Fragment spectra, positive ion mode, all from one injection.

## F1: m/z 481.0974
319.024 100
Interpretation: Tentatively Quercetagitrin, O=c1c(O)c(-c2ccc(O)c(O)c2)oc2cc(OC3OC(CO)C(O)C(O)C3O)c(O)c(O)c12 or a related isomer (C21H20O13, [M+H]+). Class: Flavonoids. This scan alone may not settle the call. Estimated probability 0.60. RT = 1861 s Collision energy 35.
Chance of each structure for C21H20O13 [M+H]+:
- Gossypin, O=c1c(O)c(-c2ccc(O)c(O)c2)oc2c(OC3OC(CO)C(O)C(O)C3O)c(O)cc(O)c12, p=16%
- Quercetagitrin, O=c1c(O)c(-c2ccc(O)c(O)c2)oc2cc(OC3OC(CO)C(O)C(O)C3O)c(O)c(O)c12, p=3%
- not listed, p=81%

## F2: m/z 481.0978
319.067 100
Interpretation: Tentatively Quercetagitrin, O=c1c(O)c(-c2ccc(O)c(O)c2)oc2cc(OC3OC(CO)C(O)C(O)C3O)c(O)c(O)c12 or a related isomer (C21H20O13, [M+H]+). This scan alone may not settle the call. Estimated probability 0.60. RT = 1865 s Collision energy 35.
Chance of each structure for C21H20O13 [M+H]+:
- Gossypin, O=c1c(O)c(-c2ccc(O)c(O)c2)oc2c(OC3OC(CO)C(O)C(O)C3O)c(O)cc(O)c12, p=16%
- Quercetagitrin, O=c1c(O)c(-c2ccc(O)c(O)c2)oc2cc(OC3OC(CO)C(O)C(O)C3O)c(O)c(O)c12, p=3%
- not listed, p=81%

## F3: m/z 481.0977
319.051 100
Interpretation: Tentative composition C21H21O13+. This scan alone may not settle the call. RT = 1863 s Collision energy 35.

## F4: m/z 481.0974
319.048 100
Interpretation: Tentatively Quercetagitrin, O=c1c(O)c(-c2ccc(O)c(O)c2)oc2cc(OC3OC(CO)C(O)C(O)C3O)c(O)c(O)c12 or a related isomer (C21H20O13, [M+H]+). Class: Flavonoids. This scan alone may not settle the call. Estimated probability 0.60. RT = 1866 s Collision energy 35.
Chance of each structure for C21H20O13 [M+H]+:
- Gossypin, O=c1c(O)c(-c2ccc(O)c(O)c2)oc2c(OC3OC(CO)C(O)C(O)C3O)c(O)cc(O)c12, p=16%
- Quercetagitrin, O=c1c(O)c(-c2ccc(O)c(O)c2)oc2cc(OC3OC(CO)C(O)C(O)C3O)c(O)c(O)c12, p=3%
- not listed, p=81%

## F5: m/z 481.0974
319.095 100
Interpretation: Tentatively Quercetagitrin, O=c1c(O)c(-c2ccc(O)c(O)c2)oc2cc(OC3OC(CO)C(O)C(O)C3O)c(O)c(O)c12 or a related isomer (C21H20O13, [M+H]+). Class: Flavonoids. This scan alone may not settle the call. Estimated probability 0.60. RT = 1865 s Collision energy 35.
Chance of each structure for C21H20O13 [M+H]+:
- Gossypin, O=c1c(O)c(-c2ccc(O)c(O)c2)oc2c(OC3OC(CO)C(O)C(O)C3O)c(O)cc(O)c12, p=16%
- Quercetagitrin, O=c1c(O)c(-c2ccc(O)c(O)c2)oc2cc(OC3OC(CO)C(O)C(O)C3O)c(O)c(O)c12, p=3%
- not listed, p=81%

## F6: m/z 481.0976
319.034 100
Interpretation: Tentative composition C21H21O13+. This scan alone may not settle the call. Some main peaks are unassigned, so the spectrum may be mixed. RT = 1860 s Collision energy 35.

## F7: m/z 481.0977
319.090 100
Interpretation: Tentative composition C21H21O13+. This scan alone may not settle the call. RT = 1862 s Collision energy 35.

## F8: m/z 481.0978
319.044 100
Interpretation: Tentatively Quercetagitrin, O=c1c(O)c(-c2ccc(O)c(O)c2)oc2cc(OC3OC(CO)C(O)C(O)C3O)c(O)c(O)c12 or a related isomer (C21H20O13, [M+H]+). Class: Flavonoids. This scan alone may not settle the call. Estimated probability 0.60. RT = 1864 s Collision energy 35.
Chance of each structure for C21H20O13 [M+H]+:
- Gossypin, O=c1c(O)c(-c2ccc(O)c(O)c2)oc2c(OC3OC(CO)C(O)C(O)C3O)c(O)cc(O)c12, p=16%
- Quercetagitrin, O=c1c(O)c(-c2ccc(O)c(O)c2)oc2cc(OC3OC(CO)C(O)C(O)C3O)c(O)c(O)c12, p=3%
- not listed, p=81%

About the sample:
Listed for the study as a whole: Lotus japonicus, blank sample
Mass spectrometer: LTQ-FT (Thermo Fisher Scientific)
Sample: tissue: flower; organism: Lotus japonicus; ecotype: MG-20
Dataset: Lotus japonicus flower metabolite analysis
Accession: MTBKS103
